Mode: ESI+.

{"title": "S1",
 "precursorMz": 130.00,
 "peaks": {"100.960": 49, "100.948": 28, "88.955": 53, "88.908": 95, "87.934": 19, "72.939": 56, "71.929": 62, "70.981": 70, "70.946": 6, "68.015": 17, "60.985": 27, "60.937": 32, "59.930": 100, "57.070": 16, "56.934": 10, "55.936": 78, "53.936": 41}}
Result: Reads as inorganic or metal-containing ion. RT 0.3 min.

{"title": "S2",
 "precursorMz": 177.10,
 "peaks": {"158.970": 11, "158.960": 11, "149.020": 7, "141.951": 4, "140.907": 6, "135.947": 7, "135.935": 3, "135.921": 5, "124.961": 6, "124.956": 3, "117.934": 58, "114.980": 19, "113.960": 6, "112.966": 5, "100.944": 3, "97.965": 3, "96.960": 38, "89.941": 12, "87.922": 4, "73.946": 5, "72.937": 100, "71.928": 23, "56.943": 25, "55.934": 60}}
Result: Reads as inorganic or metal-containing ion. RT 0.3 min.

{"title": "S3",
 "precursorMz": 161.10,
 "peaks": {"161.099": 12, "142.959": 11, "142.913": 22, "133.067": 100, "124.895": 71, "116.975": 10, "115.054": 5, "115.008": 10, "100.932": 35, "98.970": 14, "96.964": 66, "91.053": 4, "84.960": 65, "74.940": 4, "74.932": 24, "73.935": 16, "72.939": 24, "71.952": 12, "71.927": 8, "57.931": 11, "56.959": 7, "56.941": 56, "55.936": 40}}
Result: Reads as inorganic or metal-containing ion. RT 0.3 min.

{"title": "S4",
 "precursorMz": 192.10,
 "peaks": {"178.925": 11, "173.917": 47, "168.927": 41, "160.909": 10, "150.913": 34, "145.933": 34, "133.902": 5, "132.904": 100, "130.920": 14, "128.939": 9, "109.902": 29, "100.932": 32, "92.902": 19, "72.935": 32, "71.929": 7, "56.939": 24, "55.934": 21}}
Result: Reads as inorganic or metal-containing ion. RT 0.3 min.

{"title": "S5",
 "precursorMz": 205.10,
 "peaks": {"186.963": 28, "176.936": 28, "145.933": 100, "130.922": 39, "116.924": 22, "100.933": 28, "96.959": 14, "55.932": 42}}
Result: Reads as inorganic or metal-containing ion. RT 0.3 min.

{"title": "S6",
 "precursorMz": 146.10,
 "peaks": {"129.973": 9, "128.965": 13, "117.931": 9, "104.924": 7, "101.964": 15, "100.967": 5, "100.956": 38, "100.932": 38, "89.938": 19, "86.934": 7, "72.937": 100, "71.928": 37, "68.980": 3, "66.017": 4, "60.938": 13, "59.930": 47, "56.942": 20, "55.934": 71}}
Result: Reads as inorganic or metal-containing ion. RT 0.3 min.

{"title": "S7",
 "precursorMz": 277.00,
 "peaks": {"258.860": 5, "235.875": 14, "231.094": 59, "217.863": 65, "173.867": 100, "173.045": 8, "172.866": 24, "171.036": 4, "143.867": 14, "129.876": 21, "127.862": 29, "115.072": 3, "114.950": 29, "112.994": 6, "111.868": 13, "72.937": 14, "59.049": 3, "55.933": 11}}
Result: Reads as inorganic or metal-containing ion. A better scan would help confirm this. RT 0.3 min.

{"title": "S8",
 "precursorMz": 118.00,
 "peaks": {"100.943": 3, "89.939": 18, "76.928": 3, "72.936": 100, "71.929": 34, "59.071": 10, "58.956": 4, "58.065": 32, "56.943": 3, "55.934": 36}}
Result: Reads as inorganic or metal-containing ion. RT 0.3 min.

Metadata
Sample origin: Mus musculus
MS platform: ABI Sciex 5600 TripleTOF
Preparation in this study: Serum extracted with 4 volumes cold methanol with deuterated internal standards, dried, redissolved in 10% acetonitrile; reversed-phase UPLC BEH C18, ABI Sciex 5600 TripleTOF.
Sample: genotype: wild type; treatment: PCB126; material: serum; chromatography: Reversed phase; ACQUITY UPLC BEH C18 (100 x 2.1mm,1.7um)
Title: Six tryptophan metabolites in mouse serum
